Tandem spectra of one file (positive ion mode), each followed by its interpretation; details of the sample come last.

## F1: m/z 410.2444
ms2 = {91.054: (179, "C7H7+"), 98.060: (73, "C5H8NO+"), 105.070: (184, "C8H9+"), 117.070: (178, "C9H9+"), 120.081: (187, "C8H10N+"), 129.070: (84, "C10H9+"), 143.082: (87, "C6H11N2O2+"), 245.128: (79, "C14H17N2O2+ loss of C10H15NO"), 250.159: (1000, "C18H20N+ loss of C6H12N2O3"), 251.164: 80, 276.138: (72, "C19H18NO+ loss of C5H14N2O2"), 375.206: (135, "C24H27N2O2+ loss of H2O + NH3"), 392.234: (146, "C24H30N3O2+ loss of H2O"), 410.244: (233, "C24H32N3O3+ (precursor)")}
Assignment: Ion C24H32N3O3+, likely [M+H]+ of C24H31N3O3; structure open. Confidence 0.79. Retention time: 292 s.

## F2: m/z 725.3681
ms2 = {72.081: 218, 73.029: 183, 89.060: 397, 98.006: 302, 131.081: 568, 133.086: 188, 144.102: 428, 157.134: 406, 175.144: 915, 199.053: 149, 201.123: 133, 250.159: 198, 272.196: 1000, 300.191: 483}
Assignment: Fragments with one fitting formula: 157.134 C8H17N2O+, 144.102 C7H14NO2+, 133.086 C6H13O3+, 131.081 C5H11N2O2+, 89.060 C4H9O2+, 73.029 C3H5O2+, 72.081 C4H10N+. Commonly read as 133.086 (polyethylene glycol unit), 89.060 (polyethylene glycol unit), though other structures fit. No confident formula. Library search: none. Retention time: 285 s.

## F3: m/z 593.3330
ms2 = {124.076: (103, "C7H10NO+"), 180.102: (1000, "C10H14NO2+"), 181.105: 53, 303.170: (470, "C17H23N2O3+"), 304.173: 45}
Assignment: Tentatively Urobilinogen, CCC1=C(C)C(Cc2[nH]c(Cc3[nH]c(CC4NC(=O)C(C)=C4CC)c(C)c3CCC(=O)O)c(CCC(=O)O)c2C)NC1=O (C33H44N4O6, [M+H]+). Confidence 0.70. Retention time: 303 s.
Candidates for C33H44N4O6 [M+H]+, with the chance of each: Urobilinogen, CCC1=C(C)C(Cc2[nH]c(Cc3[nH]c(CC4NC(=O)C(C)=C4CC)c(C)c3CCC(=O)O)c(CCC(=O)O)c2C)NC1=O (70%); CCC1=C(C)C(Cc2[nH]c(Cc3[nH]c(CC4NC(=O)C(CC)=C4C)c(C)c3CCC(=O)O)c(CCC(=O)O)c2C)NC1=O (6%); something else (24%)

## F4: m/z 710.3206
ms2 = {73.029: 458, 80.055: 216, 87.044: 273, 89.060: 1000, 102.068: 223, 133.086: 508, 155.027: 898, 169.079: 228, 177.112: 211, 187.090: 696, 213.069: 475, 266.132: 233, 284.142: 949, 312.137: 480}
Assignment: Fragments with one fitting formula: 133.086 C6H13O3+, 89.060 C4H9O2+, 87.044 C4H7O2+, 73.029 C3H5O2+. Commonly read as 133.086 (polyethylene glycol unit), 89.060 (polyethylene glycol unit), though other structures fit. No confident formula. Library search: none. Retention time: 296 s.

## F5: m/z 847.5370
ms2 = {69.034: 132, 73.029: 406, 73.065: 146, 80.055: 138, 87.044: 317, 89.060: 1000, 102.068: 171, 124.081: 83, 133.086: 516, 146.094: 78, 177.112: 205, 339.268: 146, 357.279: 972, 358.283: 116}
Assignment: Fragments with one fitting formula: 133.086 C6H13O3+, 89.060 C4H9O2+, 87.044 C4H7O2+, 73.065 C4H9O+, 73.029 C3H5O2+, 69.034 C4H5O+. Commonly read as 133.086 (polyethylene glycol unit), 89.060 (polyethylene glycol unit), though other structures fit. No confident formula. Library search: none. Retention time: 296 s.

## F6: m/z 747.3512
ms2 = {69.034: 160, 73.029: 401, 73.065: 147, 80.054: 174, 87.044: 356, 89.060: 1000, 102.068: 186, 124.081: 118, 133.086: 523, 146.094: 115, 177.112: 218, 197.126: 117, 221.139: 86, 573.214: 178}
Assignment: Fragments with one fitting formula: 133.086 C6H13O3+, 89.060 C4H9O2+, 87.044 C4H7O2+, 73.065 C4H9O+, 73.029 C3H5O2+, 69.034 C4H5O+. Commonly read as 133.086 (polyethylene glycol unit), 89.060 (polyethylene glycol unit), though other structures fit. No confident formula. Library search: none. Retention time: 285 s.

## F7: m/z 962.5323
ms2 = {195.138: (48, "C12H19O2+"), 215.180: (42, "C16H23+"), 321.258: (54, "C24H33+"), 339.268: (148, "C24H35O+"), 357.279: (1000, "C24H37O2+"), 358.282: 90, 392.316: (137, "C24H42NO3+")}
Assignment: Likely CC(CCC(=O)O)C1CCC2C3CCC4CC(OS(=O)(=O)O)CCC4(C)C3CC(O)C12C or a close isomer (C24H40O7S, [2M+NH4]+). Another ion of the same compound would help confirm this. Confidence 0.77. Retention time: 294 s.

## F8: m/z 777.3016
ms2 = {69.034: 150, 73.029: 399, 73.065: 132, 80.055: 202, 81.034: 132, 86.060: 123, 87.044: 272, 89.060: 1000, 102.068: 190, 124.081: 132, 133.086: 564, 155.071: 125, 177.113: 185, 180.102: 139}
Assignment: Fragments with one fitting formula: 155.071 C8H11O3+, 133.086 C6H13O3+, 89.060 C4H9O2+, 87.044 C4H7O2+, 86.060 C4H8NO+, 81.034 C5H5O+, 73.065 C4H9O+, 73.029 C3H5O2+, 69.034 C4H5O+. Commonly read as 133.086 (polyethylene glycol unit), 89.060 (polyethylene glycol unit), though other structures fit. No confident formula. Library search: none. Retention time: 291 s.

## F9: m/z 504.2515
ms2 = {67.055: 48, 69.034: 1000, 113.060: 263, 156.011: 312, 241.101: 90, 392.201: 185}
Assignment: Fragments with one fitting formula: 113.060 C6H9O2+, 69.034 C4H5O+. Ranked ion formulas (unconfirmed): C26H38N3O5S+, score 0.28. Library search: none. Retention time: 299 s.

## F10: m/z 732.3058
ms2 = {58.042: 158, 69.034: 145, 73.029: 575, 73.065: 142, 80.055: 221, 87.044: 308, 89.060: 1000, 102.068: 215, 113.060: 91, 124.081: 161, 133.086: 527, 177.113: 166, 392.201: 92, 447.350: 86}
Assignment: Ranked ion formulas (unconfirmed): C33H50NO17+, score 0.68. If right, neutral C33H46O17, [M+NH4]+. If C33H50NO17+: assigned ions: 392.201 C28H26NO+, 177.113 C8H17O4+, 133.086 C6H13O3+, 113.060 C6H9O2+, 89.060 C4H9O2+, 87.044 C4H7O2+, 73.065 C4H9O+, 73.029 C3H5O2+, 69.034 C4H5O+. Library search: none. Retention time: 298 s.

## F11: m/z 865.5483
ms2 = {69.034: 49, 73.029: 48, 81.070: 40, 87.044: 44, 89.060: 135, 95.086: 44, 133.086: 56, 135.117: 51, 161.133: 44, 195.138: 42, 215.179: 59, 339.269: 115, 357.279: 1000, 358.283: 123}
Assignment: Fragments with one fitting formula: 135.117 C10H15+, 133.086 C6H13O3+, 89.060 C4H9O2+. No confident formula. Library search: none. Retention time: 296 s.

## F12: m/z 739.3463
ms2 = {73.029: (205, "C3H5O2+"), 89.060: 563, 98.006: (239, "C4H4NS+"), 133.086: 281, 155.027: (990, "C6H7N2OS+"), 169.079: (316, "C8H13N2S+"), 180.102: (515, "C10H14NO2+"), 187.090: (838, "C8H15N2OS+"), 213.069: 494, 266.132: (219, "C13H20N3OS+"), 284.142: 1000, 303.170: (234, "C17H23N2O3+"), 312.137: 533, 410.208: 268}
Assignment: Best ion formula, uncertain: C37H51N6O8S+. Another ion of the same compound would help confirm this. Confidence 0.70. Retention time: 286 s.

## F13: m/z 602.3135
ms2 = {73.029: (39, "C3H5O2+"), 89.060: 81, 133.086: 51, 193.077: 70, 432.226: 727, 433.229: 102, 602.314: (1000, "C32H45N5NaO3S+ (precursor)")}
Assignment: Tentatively CC(C)c1nc(CN(C)C(=O)NC(C(=O)NC(Cc2ccccc2)CC(O)C(N)Cc2ccccc2)C(C)C)cs1 (C32H45N5O3S, [M+Na]+). Confidence 0.61. Retention time: 291 s.
Candidates for C32H45N5O3S [M+Na]+, with the chance of each: CC(C)c1nc(CN(C)C(=O)NC(C(=O)NC(Cc2ccccc2)CC(O)C(N)Cc2ccccc2)C(C)C)cs1 (61%); CC(C)c1nc(CN(C)C(=O)NC(C(=O)NC(Cc2ccccc2)C(O)CC(N)Cc2ccccc2)C(C)C)cs1 (3%); something else (36%)

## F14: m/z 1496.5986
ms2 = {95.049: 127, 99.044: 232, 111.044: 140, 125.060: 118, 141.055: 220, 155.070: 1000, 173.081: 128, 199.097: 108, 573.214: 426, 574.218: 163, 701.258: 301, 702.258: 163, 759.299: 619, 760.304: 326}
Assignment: Fragments with one fitting formula: 155.070 C8H11O3+, 141.055 C7H9O3+, 125.060 C7H9O2+, 111.044 C6H7O2+, 99.044 C5H7O2+, 95.049 C6H7O+. No confident formula. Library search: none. Retention time: 304 s.

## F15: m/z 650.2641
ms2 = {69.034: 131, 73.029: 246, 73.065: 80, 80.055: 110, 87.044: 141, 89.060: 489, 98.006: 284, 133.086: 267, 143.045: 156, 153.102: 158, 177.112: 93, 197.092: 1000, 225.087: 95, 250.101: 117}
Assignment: Fragments with one fitting formula: 153.102 C8H13N2O+, 143.045 C5H7N2O3+, 133.086 C6H13O3+, 89.060 C4H9O2+, 87.044 C4H7O2+, 73.065 C4H9O+, 73.029 C3H5O2+, 69.034 C4H5O+. Commonly read as 133.086 (polyethylene glycol unit), 89.060 (polyethylene glycol unit), though other structures fit. No confident formula. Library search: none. Retention time: 288 s.

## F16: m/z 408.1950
ms2 = {86.096: (111, "C5H12N+"), 108.044: (157, "C6H6NO+"), 113.107: (74, "C6H13N2+"), 120.081: (137, "C8H10N+"), 124.039: (203, "C6H6NO2+"), 129.070: (63, "C10H9+"), 146.096: (77, "C10H12N+"), 164.107: (83, "C10H14NO+"), 172.006: (1000, "C6H6NO3S+"), 202.159: (141, "C14H20N+"), 220.170: (157, "C14H22NO+ loss of C6H8N2O3S"), 237.196: (146, "C14H25N2O+ loss of C6H5NO3S"), 257.095: (220, "C11H17N2O3S+ loss of C9H13NO"), 408.195: (339, "C20H30N3O4S+ (precursor)")}
Assignment: [M+H]+ of C20H29N3O4S; a weak lead is CC(C)CN(CC(O)C(N)Cc1ccccc1)S(=O)(=O)c1ccc(N)c(O)c1 or something close to it. Confidence 0.51. Retention time: 286 s.
Candidates for C20H29N3O4S [M+H]+, with the chance of each: CC(C)CN(CC(O)C(N)Cc1ccccc1)S(=O)(=O)c1ccc(N)c(O)c1 (27%); CC(C)CN(CC(O)C(N)Cc1ccccc1)S(=O)(=O)c1ccc(O)c(N)c1 (11%); CC(C)CN(CC(O)C(N)Cc1ccccc1)S(=O)(=O)c1ccc(NO)cc1 (4%); something else (58%)

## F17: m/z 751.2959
ms2 = {73.029: (98, "C3H5O2+"), 89.060: 196, 98.006: (181, "C4H4NS+"), 126.037: (214, "C6H8NS+"), 133.086: 107, 157.080: (177, "C7H13N2S+"), 170.027: (578, "C7H8NO2S+"), 183.059: (234, "C8H11N2OS+"), 201.069: 1000, 227.049: 577, 254.132: (171, "C12H20N3OS+"), 298.121: 815, 326.117: 286, 426.185: 176}
Assignment: Best ion formula, uncertain: C37H47N6O7S2+. Confidence 0.68. Retention time: 300 s.
Candidates for C37H46N6O7S2 [M+H]+, with the chance of each: CC(C(=O)O)c1nc(CN(C)C(=O)NC(C(=O)NC(Cc2ccccc2)CC(O)C(Cc2ccccc2)NC(=O)OCc2cncs2)C(C)C)cs1 (in silico) (16%); something else (84%)

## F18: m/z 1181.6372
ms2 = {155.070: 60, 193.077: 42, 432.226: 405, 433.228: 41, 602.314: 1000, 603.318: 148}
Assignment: The ion is C64H90N10NaO6S2+. Another ion of the same compound would help confirm this. Much of the strong signal is not assigned to this ion. Retention time: 292 s.

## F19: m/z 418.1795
ms2 = {72.081: (52, "C4H10N+"), 86.097: (151, "C5H12N+"), 92.049: (189, "C6H6N+"), 108.044: (355, "C6H6NO+"), 110.060: (50, "C6H8NO+"), 129.070: (297, "C10H9+"), 131.086: (132, "C10H11+"), 146.097: (55, "C10H12N+"), 156.012: (1000, "C6H6NO2S+"), 189.102: (154, "C11H13N2O+"), 202.159: (140, "C14H20N+"), 245.165: (340, "C15H21N2O+ loss of C6H7NO3S"), 261.160: (51, "C15H21N2O2+ loss of C6H7NO2S"), 418.180: (56, "C21H28N3O4S+ (precursor)")}
Assignment: [M+H]+ of C21H27N3O4S; a weak lead is CC(C)CN(CC1OC(=O)NC1Cc1ccccc1)S(=O)(=O)c1ccc(N)cc1 or something close to it. Confidence 0.52. Retention time: 299 s.
Candidates for C21H27N3O4S [M+H]+, with the chance of each: CC(C)CN(CC1OC(=O)NC1Cc1ccccc1)S(=O)(=O)c1ccc(N)cc1 (41%); CC(C)CN(CC(O)C(Cc1ccccc1)N=C=O)S(=O)(=O)c1ccc(N)cc1 (7%); something else (52%)

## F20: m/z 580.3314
ms2 = {117.070: (59, "C9H9+"), 120.081: (88, "C8H10N+"), 140.053: (655, "C7H10NS+"), 171.095: (744, "C8H15N2S+"), 197.074: (1000, "C9H13N2OS+"), 250.159: 379, 268.147: (807, "C13H22N3OS+"), 268.171: (203, "C18H22NO+"), 269.150: 48, 285.196: (479, "C18H25N2O+"), 286.199: 40, 296.142: 379, 392.233: (57, "C24H30N3O2+ loss of C8H16N2OS"), 410.244: (111, "C24H32N3O3+ loss of C8H14N2S")}
Assignment: [M+H]+ of C32H45N5O3S; a weak lead is CC(C)c1nc(CN(C)C(=O)NC(C(=O)NC(Cc2ccccc2)CC(O)C(N)Cc2ccccc2)C(C)C)cs1 or something close to it. Confidence 0.53. Retention time: 291 s.
Candidates for C32H45N5O3S [M+H]+, with the chance of each: CC(C)c1nc(CN(C)C(=O)NC(C(=O)NC(Cc2ccccc2)CC(O)C(N)Cc2ccccc2)C(C)C)cs1 (39%); CC(C)c1nc(CN(C)C(=O)NC(C(=O)NC(Cc2ccccc2)C(O)CC(N)Cc2ccccc2)C(C)C)cs1 (16%); something else (45%)

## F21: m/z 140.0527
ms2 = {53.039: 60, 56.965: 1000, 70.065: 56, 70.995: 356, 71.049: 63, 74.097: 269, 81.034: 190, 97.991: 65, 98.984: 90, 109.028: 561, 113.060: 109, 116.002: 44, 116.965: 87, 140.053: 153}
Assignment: Fragments with one fitting formula: 53.039 C4H5+. No confident formula. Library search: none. Retention time: 292 s.

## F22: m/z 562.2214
ms2 = {69.034: (1000, "C4H5O+"), 73.029: (322, "C3H5O2+"), 81.034: (87, "C5H5O+"), 86.096: (164, "C5H12N+"), 89.060: 324, 102.068: 168, 108.045: (191, "C6H6NO+"), 113.060: (280, "C6H9O2+"), 133.086: 84, 156.012: (870, "C6H6NO2S+"), 202.160: (252, "C14H20N+"), 241.101: 103, 245.165: (232, "C15H21N2O+"), 407.219: (106, "C21H31N2O6+ loss of C6H5NO2S")}
Assignment: Best ion formula, uncertain: C27H36N3O8S+. Another ion of the same compound would help confirm this. Confidence 0.58. Retention time: 297 s.

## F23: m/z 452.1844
ms2 = {86.096: (132, "C5H12N+"), 108.044: (173, "C6H6NO+"), 113.107: (64, "C6H13N2+"), 120.081: (144, "C8H10N+"), 124.039: (227, "C6H6NO2+"), 129.070: (75, "C10H9+"), 146.096: (95, "C10H12N+"), 164.107: (84, "C10H14NO+"), 172.006: (1000, "C6H6NO3S+"), 202.159: (160, "C14H20N+"), 220.170: (165, "C14H22NO+"), 237.196: (150, "C14H25N2O+"), 257.095: 214, 408.195: (259, "C20H30N3O4S+ loss of CO2")}
Assignment: Best ion formula, uncertain: C21H30N3O6S+. Confidence 0.67. Retention time: 286 s.

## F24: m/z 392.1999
ms2 = {92.049: (79, "C6H6N+"), 108.044: (115, "C6H6NO+"), 113.107: (57, "C6H13N2+"), 120.081: (99, "C8H10N+"), 129.070: (44, "C10H9+"), 146.096: (58, "C10H12N+"), 156.011: (1000, "C6H6NO2S+"), 164.107: (45, "C10H14NO+"), 202.159: (62, "C14H20N+ loss of C6H10N2O3S"), 241.100: (220, "C11H17N2O2S+ loss of C9H13NO"), 392.200: (234, "C20H30N3O3S+ (precursor)")}
Assignment: [M+H]+ of C20H29N3O3S; a weak lead is CC(C)CN(CC(O)C(N)Cc1ccccc1)S(=O)(=O)c1ccc(N)cc1 or something close to it. Confidence 0.53. Retention time: 298 s.
Candidates for C20H29N3O3S [M+H]+, with the chance of each: CC(C)CN(CC(O)C(N)Cc1ccccc1)S(=O)(=O)c1ccc(N)cc1 (42%); something else (58%)

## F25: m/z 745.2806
ms2 = {180.102: (407, "C10H14NO2+"), 195.055: 89, 221.036: 125, 234.067: (155, "C9H13N3NaOS+"), 432.226: 111, 458.203: 126, 503.247: 108, 529.224: 124, 547.234: 487, 572.231: 106, 573.214: 430, 687.240: 772, 688.244: 157, 745.281: (1000, "C36H46N6NaO6S2+ (precursor)")}
Assignment: Best ion formula, uncertain: C36H46N6NaO6S2+. Confidence 0.59. Retention time: 286 s.
Candidates for C36H46N6O6S2 [M+Na]+, with the chance of each: CC(C)C(NC(=O)NCc1csc(C(C)(C)O)n1)C(=O)NC(Cc1ccccc1)CC(O)C(Cc1ccccc1)NC(=O)OCc1cncs1 (in silico) (17%); something else (83%)

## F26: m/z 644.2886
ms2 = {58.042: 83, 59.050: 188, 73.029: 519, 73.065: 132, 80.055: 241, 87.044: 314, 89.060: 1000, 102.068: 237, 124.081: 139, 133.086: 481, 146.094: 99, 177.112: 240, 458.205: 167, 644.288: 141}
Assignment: Fragments with one fitting formula: 133.086 C6H13O3+, 89.060 C4H9O2+, 87.044 C4H7O2+, 73.065 C4H9O+, 73.029 C3H5O2+, 59.050 C3H7O+. Commonly read as 133.086 (polyethylene glycol unit), 89.060 (polyethylene glycol unit), though other structures fit. No confident formula. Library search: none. Retention time: 302 s.

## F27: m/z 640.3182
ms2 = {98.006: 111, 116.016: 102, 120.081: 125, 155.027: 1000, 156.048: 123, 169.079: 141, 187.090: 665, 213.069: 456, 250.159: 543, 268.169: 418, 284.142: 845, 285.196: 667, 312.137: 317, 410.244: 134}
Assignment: Fragments with one fitting formula: 120.081 C8H10N+. No confident formula. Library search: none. Retention time: 303 s.

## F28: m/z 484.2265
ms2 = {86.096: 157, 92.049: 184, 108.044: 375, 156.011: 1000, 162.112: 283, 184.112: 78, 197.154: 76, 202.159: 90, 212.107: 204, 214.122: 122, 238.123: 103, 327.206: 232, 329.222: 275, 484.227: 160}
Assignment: Ranked ion formulas (unconfirmed): C26H34N3O4S+, score 0.59. If right, neutral C26H33N3O4S, [M+H]+. If C26H34N3O4S+: assigned ions: 329.222 C20H29N2O2+, 327.206 C20H27N2O2+, 214.122 C14H16NO+, 202.159 C14H20N+, 197.154 C12H21O2+, 184.112 C13H14N+, 162.112 C7H16NO3+, 156.011 C6H6NO2S+, 108.044 C6H6NO+, 92.049 C6H6N+, 86.096 C5H12N+. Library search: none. Retention time: 287 s.

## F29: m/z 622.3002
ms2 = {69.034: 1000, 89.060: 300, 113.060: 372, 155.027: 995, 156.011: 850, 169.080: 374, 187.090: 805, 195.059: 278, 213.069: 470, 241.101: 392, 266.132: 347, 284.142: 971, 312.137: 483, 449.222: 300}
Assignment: Fragments with one fitting formula: 113.060 C6H9O2+, 89.060 C4H9O2+, 69.034 C4H5O+. Commonly read as 89.060 (polyethylene glycol unit), though other structures fit. No confident formula. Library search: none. Retention time: 302 s.

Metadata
Sample origin: Homo sapiens
Mass spectrometer: Q Exactive
Preparation in this study: Fecal samples (200 mg in 1 ml) extracted and analysed by C18 reversed-phase UHPLC on a Thermo Q Exactive in positive mode.
Sample metadata: material: stool; treatment: stored dry (no buffer); method: C18 RP UHPLC positive, Q Exactive
Dataset: Neurogerm Core buffer-stored samples.
Tags: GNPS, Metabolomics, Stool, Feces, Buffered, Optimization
